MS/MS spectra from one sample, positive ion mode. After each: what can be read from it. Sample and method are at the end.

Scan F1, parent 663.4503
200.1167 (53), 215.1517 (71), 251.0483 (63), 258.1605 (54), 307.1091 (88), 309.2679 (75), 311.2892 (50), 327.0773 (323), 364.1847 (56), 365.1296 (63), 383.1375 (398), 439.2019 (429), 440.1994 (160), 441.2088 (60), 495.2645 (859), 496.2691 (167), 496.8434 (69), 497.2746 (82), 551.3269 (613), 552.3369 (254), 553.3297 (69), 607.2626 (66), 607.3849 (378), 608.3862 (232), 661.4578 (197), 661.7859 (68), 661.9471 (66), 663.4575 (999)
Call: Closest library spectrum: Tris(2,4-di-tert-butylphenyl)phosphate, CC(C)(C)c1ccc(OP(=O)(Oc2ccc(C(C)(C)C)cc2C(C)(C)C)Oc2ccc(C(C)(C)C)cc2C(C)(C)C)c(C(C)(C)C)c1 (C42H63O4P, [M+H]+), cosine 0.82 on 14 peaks; too weak to name it. Precursor loses C4H8 to 607.3849. Retention 10.3 min.

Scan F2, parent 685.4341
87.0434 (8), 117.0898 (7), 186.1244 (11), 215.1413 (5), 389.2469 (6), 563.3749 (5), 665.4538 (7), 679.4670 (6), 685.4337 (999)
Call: Best ion formula, uncertain: C42H63NaO4P+. Another ion of the same compound would help confirm this. Retention 10.3 min.

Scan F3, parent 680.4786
87.0434 (105), 117.0904 (113), 175.1327 (79), 186.1222 (108), 233.1743 (94), 247.8277 (95), 267.1760 (71), 327.0800 (87), 337.1036 (344), 338.1064 (97), 365.1362 (836), 366.1378 (210), 380.2469 (62), 383.1369 (119), 409.2656 (74), 439.2011 (233, C26H32O4P+), 440.2043 (80), 447.2899 (84), 495.2641 (240, C30H40O4P+), 551.3269 (274, C34H48O4P+), 552.3353 (86), 607.3893 (205, C38H56O4P+), 608.3909 (79), 663.4521 (999, C42H64O4P+), 664.4572 (491), 665.4569 (91), 677.4160 (157), 678.4116 (87)
Call: [M+NH4]+ of C42H63O4P, probably Tris(2,4-di-tert-butylphenyl)phosphate, CC(C)(C)c1ccc(OP(=O)(Oc2ccc(C(C)(C)C)cc2C(C)(C)C)Oc2ccc(C(C)(C)C)cc2C(C)(C)C)c(C(C)(C)C)c1. Class: Organic phosphoric acids and derivatives. Confidence 0.77. Retention 10.3 min.
Possible structures for C42H63O4P [M+NH4]+ (probability): Tris(2,4-di-tert-butylphenyl)phosphate, CC(C)(C)c1ccc(OP(=O)(Oc2ccc(C(C)(C)C)cc2C(C)(C)C)Oc2ccc(C(C)(C)C)cc2C(C)(C)C)c(C(C)(C)C)c1, p=77%; not listed, p=23%

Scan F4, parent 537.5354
254.2457 (38), 281.2949 (150, C18H37N2+), 282.2785 (999, C18H36NO+), 283.2834 (228), 299.3034 (243), 300.3097 (47), 537.5341 (515, C34H69N2O2+ precursor)
Call: [M+H]+ of C34H68N2O2; a weak lead is N-[2-(hexadecanoylamino)ethyl]hexadecanamide, CCCCCCCCCCCCCCCC(=O)NCCNC(=O)CCCCCCCCCCCCCCC or something close to it. A better scan would help confirm this. Confidence 0.70. Retention 10.4 min.
Possible structures for C34H68N2O2 [M+H]+ (probability): N-[2-(hexadecanoylamino)ethyl]hexadecanamide, CCCCCCCCCCCCCCCC(=O)NCCNC(=O)CCCCCCCCCCCCCCC, p=70%; not listed, p=30%

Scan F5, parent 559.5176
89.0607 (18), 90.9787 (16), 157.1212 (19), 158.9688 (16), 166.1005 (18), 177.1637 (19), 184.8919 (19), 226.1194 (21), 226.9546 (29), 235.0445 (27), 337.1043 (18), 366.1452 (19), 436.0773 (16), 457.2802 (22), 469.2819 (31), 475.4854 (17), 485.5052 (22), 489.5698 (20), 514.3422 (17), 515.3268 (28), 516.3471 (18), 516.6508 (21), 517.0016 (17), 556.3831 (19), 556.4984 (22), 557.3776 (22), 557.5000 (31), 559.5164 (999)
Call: Composition C34H68N2NaO2+; not identified further. Another ion of the same compound would help confirm this. Retention 10.4 min.

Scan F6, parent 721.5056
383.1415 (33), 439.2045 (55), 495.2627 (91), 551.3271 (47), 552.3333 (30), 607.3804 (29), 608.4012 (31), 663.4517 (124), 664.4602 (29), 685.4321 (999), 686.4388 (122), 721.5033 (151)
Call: Best ion formula, uncertain: C44H70N2O4P+. Another ion of the same compound would help confirm this. Much of the strong signal is not assigned to this ion. Retention 10.3 min.

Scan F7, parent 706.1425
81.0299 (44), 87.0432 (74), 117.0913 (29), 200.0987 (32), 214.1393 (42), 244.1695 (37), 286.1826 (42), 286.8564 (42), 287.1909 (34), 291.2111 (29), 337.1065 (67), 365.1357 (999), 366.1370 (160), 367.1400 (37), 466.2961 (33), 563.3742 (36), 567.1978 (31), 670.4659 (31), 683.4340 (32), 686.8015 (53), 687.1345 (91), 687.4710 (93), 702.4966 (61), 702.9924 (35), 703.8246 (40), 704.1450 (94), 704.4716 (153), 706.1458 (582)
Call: Candidate ion formulas, none certain: C31H32NO16S+ (score 0.46, explains 51%). By mass alone: 87.0432 C4H7O2+. Retention 10.4 min.

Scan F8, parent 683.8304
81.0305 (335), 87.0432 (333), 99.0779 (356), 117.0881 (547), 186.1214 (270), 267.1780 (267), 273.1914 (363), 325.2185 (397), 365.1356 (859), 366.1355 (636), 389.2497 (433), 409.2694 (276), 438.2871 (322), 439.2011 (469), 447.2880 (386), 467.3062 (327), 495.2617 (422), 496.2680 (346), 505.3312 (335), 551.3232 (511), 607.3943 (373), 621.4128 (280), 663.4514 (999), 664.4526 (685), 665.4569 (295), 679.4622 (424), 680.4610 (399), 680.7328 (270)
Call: By mass alone: 87.0432 C4H7O2+. Retention 10.3 min.

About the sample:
Species: Homo sapiens
Acquired on: maXis
Material: feces
Project: Danone fermentation study
Repository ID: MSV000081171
